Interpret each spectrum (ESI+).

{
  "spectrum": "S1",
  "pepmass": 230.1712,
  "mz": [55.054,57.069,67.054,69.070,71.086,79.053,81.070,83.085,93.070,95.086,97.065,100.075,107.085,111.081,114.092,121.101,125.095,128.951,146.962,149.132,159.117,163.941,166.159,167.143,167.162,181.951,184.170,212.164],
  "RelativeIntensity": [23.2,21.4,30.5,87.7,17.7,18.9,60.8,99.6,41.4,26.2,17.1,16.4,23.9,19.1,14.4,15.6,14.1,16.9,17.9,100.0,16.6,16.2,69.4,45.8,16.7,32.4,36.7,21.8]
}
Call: Tentative composition C12H24NO3+. RT 6.7 min.
Assigned peaks: 212.164 C12H22NO2+ loss of H2O | 184.170 C11H22NO+ loss of CH2O2 | 167.143 C11H19O+ loss of CH5NO2 | 166.159 C11H20N+ loss of CH2O2 + H2O | 159.117 C12H15+ loss of H9NO3 | 149.132 C11H17+ loss of CH7NO3 | 121.101 C9H13+ | 114.092 C6H12NO+ | 111.081 C7H11O+ | 107.085 C8H11+ | 100.075 C5H10NO+ | 97.065 C6H9O+ | 95.086 C7H11+ | 93.070 C7H9+ | 83.085 C6H11+ | 81.070 C6H9+ | 71.086 C5H11+ | 69.070 C5H9+ | 67.054 C5H7+ | 57.069 C4H9+ | 55.054 C4H7+

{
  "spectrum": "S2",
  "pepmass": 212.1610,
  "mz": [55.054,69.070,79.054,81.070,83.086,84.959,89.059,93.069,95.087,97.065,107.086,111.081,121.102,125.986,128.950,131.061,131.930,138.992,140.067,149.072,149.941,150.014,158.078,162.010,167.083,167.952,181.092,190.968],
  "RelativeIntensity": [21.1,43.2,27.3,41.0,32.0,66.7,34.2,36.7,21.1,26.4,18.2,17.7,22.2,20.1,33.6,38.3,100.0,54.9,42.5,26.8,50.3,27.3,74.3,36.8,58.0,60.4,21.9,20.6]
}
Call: Tentative composition C12H22NO2+. Another ion of the same compound would help confirm this. Much of the strong signal is not assigned to this ion. RT 6.7 min.

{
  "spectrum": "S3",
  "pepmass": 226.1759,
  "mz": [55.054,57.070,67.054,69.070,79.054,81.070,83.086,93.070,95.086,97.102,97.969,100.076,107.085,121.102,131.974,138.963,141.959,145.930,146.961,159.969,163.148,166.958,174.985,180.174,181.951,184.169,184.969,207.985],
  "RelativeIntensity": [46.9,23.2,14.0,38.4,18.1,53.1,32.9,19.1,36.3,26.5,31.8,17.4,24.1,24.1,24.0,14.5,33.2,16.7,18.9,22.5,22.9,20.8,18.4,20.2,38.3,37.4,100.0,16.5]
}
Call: Tentative composition C13H24NO2+. Another ion of the same compound would help confirm this. Much of the strong signal is not assigned to this ion. RT 7.0 min.

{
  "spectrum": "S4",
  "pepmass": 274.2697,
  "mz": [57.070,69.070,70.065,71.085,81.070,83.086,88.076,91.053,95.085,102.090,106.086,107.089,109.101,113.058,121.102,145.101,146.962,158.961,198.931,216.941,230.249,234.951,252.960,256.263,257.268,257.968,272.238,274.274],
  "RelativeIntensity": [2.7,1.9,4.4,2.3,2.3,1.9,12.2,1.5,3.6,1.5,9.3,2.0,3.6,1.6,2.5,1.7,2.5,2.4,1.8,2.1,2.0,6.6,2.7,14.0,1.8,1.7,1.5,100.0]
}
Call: [M+H]+ of C16H35NO2; a weak lead is Lauryldiethanolamine, CCCCCCCCCCCCN(CCO)CCO or something close to it. A better scan would help confirm this. RT 7.1 min.
Assigned peaks: 274.274 C16H36NO2+ (precursor) | 256.263 C16H34NO+ loss of H2O | 121.102 C9H13+ | 109.101 C8H13+ | 106.086 C4H12NO2+ | 102.090 C5H12NO+ | 95.085 C7H11+ | 88.076 C4H10NO+ | 83.086 C6H11+ | 81.070 C6H9+ | 71.085 C5H11+ | 70.065 C4H8N+ | 69.070 C5H9+ | 57.070 C4H9+
Structure candidates, most likely first: Lauryldiethanolamine, CCCCCCCCCCCCN(CCO)CCO as [M+H]+ 52% | Palmitic acid, CCCCCCCCCCCCCCCC(=O)O as [M+NH4]+ 5% | none of these 43%

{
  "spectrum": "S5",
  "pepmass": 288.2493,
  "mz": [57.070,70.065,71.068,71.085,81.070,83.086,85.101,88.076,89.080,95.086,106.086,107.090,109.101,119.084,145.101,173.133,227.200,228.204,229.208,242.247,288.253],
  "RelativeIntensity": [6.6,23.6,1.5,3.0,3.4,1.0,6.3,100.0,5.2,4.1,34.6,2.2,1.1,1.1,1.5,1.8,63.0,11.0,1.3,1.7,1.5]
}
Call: [M+H]+ of C16H33NO3; a weak lead is Lauryl diethanolamide, CCCCCCCCCCCC(=O)N(CCO)CCO or something close to it. RT 7.3 min.
Assigned peaks: 288.253 C16H34NO3+ (precursor) | 227.200 C14H27O2+ loss of C2H7NO | 106.086 C4H12NO2+ | 95.086 C7H11+ | 88.076 C4H10NO+ | 85.101 C6H13+ | 70.065 C4H8N+ | 57.070 C4H9+
Structure candidates for C16H33NO3 [M+H]+, most likely first: Lauryl diethanolamide, CCCCCCCCCCCC(=O)N(CCO)CCO 23% | none of these 77%

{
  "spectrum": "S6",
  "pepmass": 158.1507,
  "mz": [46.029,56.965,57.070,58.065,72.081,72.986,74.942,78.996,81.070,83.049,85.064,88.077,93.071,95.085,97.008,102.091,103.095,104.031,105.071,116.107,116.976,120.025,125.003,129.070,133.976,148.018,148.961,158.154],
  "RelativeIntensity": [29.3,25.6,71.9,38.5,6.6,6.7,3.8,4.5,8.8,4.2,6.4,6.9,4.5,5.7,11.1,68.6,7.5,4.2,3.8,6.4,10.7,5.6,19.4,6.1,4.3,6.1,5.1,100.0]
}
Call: Ion C9H20NO+, likely [M+H]+ of C9H19NO; structure open. RT 7.5 min.
Assigned peaks: 158.154 C9H20NO+ (precursor) | 116.107 C6H14NO+ loss of C3H6 | 102.091 C5H12NO+ loss of C4H8 | 95.085 C7H11+ loss of C2H9NO | 85.064 C5H9O+ loss of C4H11N | 83.049 C5H7O+ loss of C4H13N | 81.070 C6H9+ loss of C3H11NO | 72.081 C4H10N+ loss of C5H10O | 58.065 C3H8N+ | 57.070 C4H9+ | 46.029 CH4NO+

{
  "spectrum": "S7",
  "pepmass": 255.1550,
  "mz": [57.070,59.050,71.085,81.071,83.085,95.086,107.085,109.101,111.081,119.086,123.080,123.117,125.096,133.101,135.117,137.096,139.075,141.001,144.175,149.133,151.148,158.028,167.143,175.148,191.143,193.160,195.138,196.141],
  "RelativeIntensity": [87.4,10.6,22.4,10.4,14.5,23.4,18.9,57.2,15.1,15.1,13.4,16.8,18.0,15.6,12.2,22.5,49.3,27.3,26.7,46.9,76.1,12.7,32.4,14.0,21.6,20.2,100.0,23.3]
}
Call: Ion C14H23O4+, likely [M+H]+ of C14H22O4; structure open. RT 7.6 min.
Assigned peaks: 195.138 C12H19O2+ loss of C2H4O2 | 193.160 C13H21O+ loss of CH2O3 | 191.143 C13H19O+ loss of CH2O2 + H2O | 175.148 C13H19+ loss of CH4O4 | 167.143 C11H19O+ loss of C3H4O3 | 151.148 C11H19+ | 149.133 C11H17+ | 139.075 C8H11O2+ | 137.096 C9H13O+ | 135.117 C10H15+ | 133.101 C10H13+ | 125.096 C8H13O+ | 123.117 C9H15+ | 123.080 C8H11O+ | 119.086 C9H11+ | 111.081 C7H11O+ | 109.101 C8H13+ | 107.085 C8H11+ | 95.086 C7H11+ | 83.085 C6H11+ | 71.085 C5H11+ | 59.050 C3H7O+ | 57.070 C4H9+

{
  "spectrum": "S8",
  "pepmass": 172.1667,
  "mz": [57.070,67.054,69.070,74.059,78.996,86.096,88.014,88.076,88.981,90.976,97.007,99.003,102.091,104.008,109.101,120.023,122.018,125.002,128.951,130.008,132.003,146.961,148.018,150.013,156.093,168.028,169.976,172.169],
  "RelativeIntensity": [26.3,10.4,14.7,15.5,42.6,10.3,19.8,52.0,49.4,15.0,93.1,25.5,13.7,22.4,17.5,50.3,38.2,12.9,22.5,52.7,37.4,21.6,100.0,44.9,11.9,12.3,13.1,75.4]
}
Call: Ion C10H22NO+, likely [M+H]+ of C10H21NO; structure open. Much of the strong signal is not assigned to this ion. RT 7.9 min.

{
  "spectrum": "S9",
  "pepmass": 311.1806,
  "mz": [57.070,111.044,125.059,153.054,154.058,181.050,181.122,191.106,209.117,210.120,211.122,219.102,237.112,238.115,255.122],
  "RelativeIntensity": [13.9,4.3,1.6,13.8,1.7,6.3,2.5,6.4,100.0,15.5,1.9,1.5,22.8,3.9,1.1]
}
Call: Tentative composition C17H27O5+. RT 8.0 min.
Assigned peaks: 237.112 C13H17O4+ loss of C4H10O | 209.117 C12H17O3+ | 191.106 C12H15O2+ | 181.050 C9H9O4+ | 153.054 C8H9O3+ | 111.044 C6H7O2+ | 57.070 C4H9+

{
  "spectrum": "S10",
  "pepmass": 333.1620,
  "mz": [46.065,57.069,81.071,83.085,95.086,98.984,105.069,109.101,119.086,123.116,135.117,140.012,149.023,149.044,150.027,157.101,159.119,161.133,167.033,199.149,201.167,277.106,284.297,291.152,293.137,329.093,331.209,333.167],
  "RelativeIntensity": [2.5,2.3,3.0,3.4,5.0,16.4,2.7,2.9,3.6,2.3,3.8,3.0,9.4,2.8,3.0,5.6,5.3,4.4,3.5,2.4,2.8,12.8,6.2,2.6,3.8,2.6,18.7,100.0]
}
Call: Tentative composition C17H26NaO5+. Another ion of the same compound would help confirm this. RT 8.0 min.

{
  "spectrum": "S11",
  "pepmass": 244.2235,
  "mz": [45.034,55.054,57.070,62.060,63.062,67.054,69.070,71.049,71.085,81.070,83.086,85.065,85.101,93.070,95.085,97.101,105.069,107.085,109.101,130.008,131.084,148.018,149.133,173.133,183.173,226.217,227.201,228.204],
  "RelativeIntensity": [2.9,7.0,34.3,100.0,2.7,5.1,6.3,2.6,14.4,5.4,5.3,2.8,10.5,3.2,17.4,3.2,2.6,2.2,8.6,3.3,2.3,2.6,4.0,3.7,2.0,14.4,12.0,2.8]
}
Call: [M+H]+ of C14H29NO2; probably N-lauroylethanolamine, CCCCCCCCCCCC(=O)NCCO or a near isomer. Likely class: Organonitrogen compounds. RT 8.4 min.
Assigned peaks: 227.201 C14H27O2+ loss of NH3 | 226.217 C14H28NO+ loss of H2O | 149.133 C11H17+ loss of C3H13NO2 | 109.101 C8H13+ | 95.085 C7H11+ | 85.101 C6H13+ | 83.086 C6H11+ | 81.070 C6H9+ | 71.085 C5H11+ | 69.070 C5H9+ | 67.054 C5H7+ | 62.060 C2H8NO+ | 57.070 C4H9+ | 55.054 C4H7+
Structure candidates for C14H29NO2 [M+H]+, most likely first: N-lauroylethanolamine, CCCCCCCCCCCC(=O)NCCO 89% | none of these 11%

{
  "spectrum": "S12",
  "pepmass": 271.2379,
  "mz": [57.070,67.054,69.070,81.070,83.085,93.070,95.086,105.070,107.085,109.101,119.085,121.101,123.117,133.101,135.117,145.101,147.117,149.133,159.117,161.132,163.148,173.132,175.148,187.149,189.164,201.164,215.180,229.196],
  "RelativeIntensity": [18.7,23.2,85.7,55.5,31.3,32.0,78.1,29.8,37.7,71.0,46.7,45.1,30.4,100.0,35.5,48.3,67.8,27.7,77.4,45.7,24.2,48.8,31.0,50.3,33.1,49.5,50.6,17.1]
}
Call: Tentative composition C20H31+. RT 8.5 min.
Assigned peaks: 215.180 C16H23+ loss of C4H8 | 201.164 C15H21+ loss of C5H10 | 189.164 C14H21+ loss of C6H10 | 187.149 C14H19+ loss of C6H12 | 175.148 C13H19+ loss of C7H12 | 173.132 C13H17+ loss of C7H14 | 163.148 C12H19+ | 161.132 C12H17+ | 159.117 C12H15+ | 149.133 C11H17+ | 147.117 C11H15+ | 145.101 C11H13+ | 135.117 C10H15+ | 133.101 C10H13+ | 123.117 C9H15+ | 121.101 C9H13+ | 119.085 C9H11+ | 109.101 C8H13+ | 107.085 C8H11+ | 105.070 C8H9+ | 95.086 C7H11+ | 93.070 C7H9+ | 83.085 C6H11+ | 81.070 C6H9+ | 69.070 C5H9+ | 67.054 C5H7+ | 57.070 C4H9+

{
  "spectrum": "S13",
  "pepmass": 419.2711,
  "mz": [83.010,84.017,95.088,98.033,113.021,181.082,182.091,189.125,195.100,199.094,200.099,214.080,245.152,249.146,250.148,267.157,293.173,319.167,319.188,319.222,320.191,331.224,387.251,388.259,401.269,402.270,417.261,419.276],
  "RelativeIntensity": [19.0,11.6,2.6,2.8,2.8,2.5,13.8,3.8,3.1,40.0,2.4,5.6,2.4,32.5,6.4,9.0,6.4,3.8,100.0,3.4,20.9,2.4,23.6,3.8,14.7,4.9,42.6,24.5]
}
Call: Ion C23H40NaO5+, likely [M+Na]+ of C23H40O5; structure open. Another ion of the same compound would help confirm this. RT 8.8 min.
Assigned peaks: 419.276 C23H40NaO5+ (precursor) | 387.251 C22H36NaO4+ loss of CH4O | 319.188 C17H28NaO4+ | 293.173 C15H26NaO4+ | 267.157 C13H24NaO4+ | 249.146 C13H22NaO3+ | 199.094 C8H16NaO4+ | 83.010 C2H4NaO2+

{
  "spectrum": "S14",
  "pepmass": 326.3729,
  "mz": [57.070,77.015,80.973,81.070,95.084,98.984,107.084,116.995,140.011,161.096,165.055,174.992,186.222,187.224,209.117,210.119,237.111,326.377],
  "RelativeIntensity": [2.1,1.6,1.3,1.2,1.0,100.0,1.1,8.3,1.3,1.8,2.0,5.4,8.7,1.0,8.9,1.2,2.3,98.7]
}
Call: Tentative composition C22H48N+. A better scan would help confirm this. Much of the strong signal is not assigned to this ion. RT 8.8 min.

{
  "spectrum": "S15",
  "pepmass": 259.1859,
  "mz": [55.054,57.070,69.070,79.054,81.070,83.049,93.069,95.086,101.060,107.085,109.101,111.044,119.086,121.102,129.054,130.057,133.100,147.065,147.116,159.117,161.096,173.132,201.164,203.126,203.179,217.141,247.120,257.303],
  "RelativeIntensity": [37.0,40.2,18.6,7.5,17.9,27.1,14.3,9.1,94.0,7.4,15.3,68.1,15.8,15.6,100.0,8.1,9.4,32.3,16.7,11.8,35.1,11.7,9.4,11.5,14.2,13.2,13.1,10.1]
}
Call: Ion C14H27O4+, likely [M+H]+ of C14H26O4; structure open. Likely class: Fatty Acyls. RT 9.3 min.
Assigned peaks: 173.132 C13H17+ loss of CH10O4 | 161.096 C11H13O+ loss of C3H14O3 | 159.117 C12H15+ | 147.116 C11H15+ | 147.065 C6H11O4+ | 129.054 C6H9O3+ | 121.102 C9H13+ | 119.086 C9H11+ | 111.044 C6H7O2+ | 109.101 C8H13+ | 107.085 C8H11+ | 101.060 C5H9O2+ | 95.086 C7H11+ | 93.069 C7H9+ | 83.049 C5H7O+ | 81.070 C6H9+ | 79.054 C6H7+ | 69.070 C5H9+ | 57.070 C4H9+ | 55.054 C4H7+
Structure candidates for C14H26O4 [M+H]+, most likely first: Diisobutyl adipate, CC(C)COC(=O)CCCCC(=O)OCC(C)C 19% | dibutyladipate, CCCCOC(=O)CCCCC(=O)OCCCC 16% | none of these 65%

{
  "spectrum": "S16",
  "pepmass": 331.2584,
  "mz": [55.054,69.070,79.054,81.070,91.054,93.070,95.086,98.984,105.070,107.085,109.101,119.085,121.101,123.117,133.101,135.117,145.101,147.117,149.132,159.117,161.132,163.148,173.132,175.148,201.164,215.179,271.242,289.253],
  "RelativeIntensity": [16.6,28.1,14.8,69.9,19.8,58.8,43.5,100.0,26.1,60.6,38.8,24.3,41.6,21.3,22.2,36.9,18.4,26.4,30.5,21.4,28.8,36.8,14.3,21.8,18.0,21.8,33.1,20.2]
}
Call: Ion C22H35O2+, likely [M+H]+ of C22H34O2; structure open. RT 9.3 min.
Assigned peaks: 289.253 C20H33O+ loss of C2H2O | 271.242 C20H31+ loss of C2H4O2 | 215.179 C16H23+ | 201.164 C15H21+ | 175.148 C13H19+ | 173.132 C13H17+ | 163.148 C12H19+ | 161.132 C12H17+ | 159.117 C12H15+ | 149.132 C11H17+ | 147.117 C11H15+ | 145.101 C11H13+ | 135.117 C10H15+ | 133.101 C10H13+ | 123.117 C9H15+ | 121.101 C9H13+ | 119.085 C9H11+ | 109.101 C8H13+ | 107.085 C8H11+ | 105.070 C8H9+ | 95.086 C7H11+ | 93.070 C7H9+ | 91.054 C7H7+ | 81.070 C6H9+ | 79.054 C6H7+ | 69.070 C5H9+ | 55.054 C4H7+

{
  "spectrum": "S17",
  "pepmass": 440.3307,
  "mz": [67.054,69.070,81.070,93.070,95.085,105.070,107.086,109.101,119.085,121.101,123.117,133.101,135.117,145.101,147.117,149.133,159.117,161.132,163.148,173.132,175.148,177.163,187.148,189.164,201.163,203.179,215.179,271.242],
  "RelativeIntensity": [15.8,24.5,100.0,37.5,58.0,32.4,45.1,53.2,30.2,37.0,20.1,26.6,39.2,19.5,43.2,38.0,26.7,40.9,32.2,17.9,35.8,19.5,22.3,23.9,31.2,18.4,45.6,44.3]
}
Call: Tentative composition C25H46NO5+. Another ion of the same compound would help confirm this. RT 9.4 min.
Assigned peaks: 215.179 C16H23+ | 203.179 C15H23+ | 201.163 C15H21+ | 189.164 C14H21+ | 187.148 C14H19+ | 177.163 C13H21+ | 175.148 C13H19+ | 173.132 C13H17+ | 163.148 C12H19+ | 161.132 C12H17+ | 159.117 C12H15+ | 149.133 C11H17+ | 147.117 C11H15+ | 145.101 C11H13+ | 135.117 C10H15+ | 133.101 C10H13+ | 123.117 C9H15+ | 121.101 C9H13+ | 119.085 C9H11+ | 109.101 C8H13+ | 107.086 C8H11+ | 105.070 C8H9+ | 95.085 C7H11+ | 93.070 C7H9+ | 81.070 C6H9+ | 69.070 C5H9+ | 67.054 C5H7+

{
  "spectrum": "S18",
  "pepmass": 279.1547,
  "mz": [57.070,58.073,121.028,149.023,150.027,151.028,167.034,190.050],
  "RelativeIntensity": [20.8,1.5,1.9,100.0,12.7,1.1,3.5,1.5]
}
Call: [M+H]+ of C16H22O4; a weak lead is Dibutyl phthalate, CCCCOC(=O)c1ccccc1C(=O)OCCCC or something close to it. Likely class: Benzene and substituted derivatives. RT 9.4 min.
Assigned peaks: 149.023 C8H5O3+ | 57.070 C4H9+
Structure candidates for C16H22O4 [M+H]+, most likely first: Dibutyl phthalate, CCCCOC(=O)c1ccccc1C(=O)OCCCC 55% | Diisobutyl phthalate, CC(C)COC(=O)c1ccccc1C(=O)OCC(C)C 11% | none of these 34%

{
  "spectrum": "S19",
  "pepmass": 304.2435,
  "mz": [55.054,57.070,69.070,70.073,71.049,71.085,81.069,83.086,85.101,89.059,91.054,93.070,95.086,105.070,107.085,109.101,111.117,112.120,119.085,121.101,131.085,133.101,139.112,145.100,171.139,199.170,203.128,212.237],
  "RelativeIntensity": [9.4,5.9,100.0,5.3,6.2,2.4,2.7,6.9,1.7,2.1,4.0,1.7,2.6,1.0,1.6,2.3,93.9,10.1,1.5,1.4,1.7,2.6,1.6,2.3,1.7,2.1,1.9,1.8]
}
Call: [M+NH4]+ of C16H30O4, probably 2,2,4-Trimethyl-1,3-pentadienol diisobutyrate, CC(C)C(=O)OCC(C)(C)C(OC(=O)C(C)C)C(C)C. Likely class: Carboxylic acids and derivatives. A better scan would help confirm this. RT 9.6 min.
Assigned peaks: 111.117 C8H15+ | 83.086 C6H11+ | 71.049 C4H7O+ (*C(=O)C(C)C) | 69.070 C5H9+ | 57.070 C4H9+ | 55.054 C4H7+
Structure candidates for C16H30O4 [M+NH4]+, most likely first: 2,2,4-Trimethyl-1,3-pentadienol diisobutyrate, CC(C)C(=O)OCC(C)(C)C(OC(=O)C(C)C)C(C)C 76% | none of these 24%

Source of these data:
Organism: Taonia atomaria
Instrument: LCMS q-TOF
Preparation in this study: Thallus parts dipped 5 s in MeOH, dried under N2, redissolved in MeOH; UHPLC Kinetex Phenyl-Hexyl column, Bruker QToF Impact II, positive ESI.
Study design: Surface metabolome of the brown alga Taonia atomaria was compared between basal, median and apical thallus parts sampled at two sites. Surface extracts were made by a 5 s methanol dip and analysed by LC-QToF MS in positive mode.
Extract: methanol surface dip (5 s)
Material: thallus surface
Dataset: Taonia atomaria intrathallE project LCMS pos
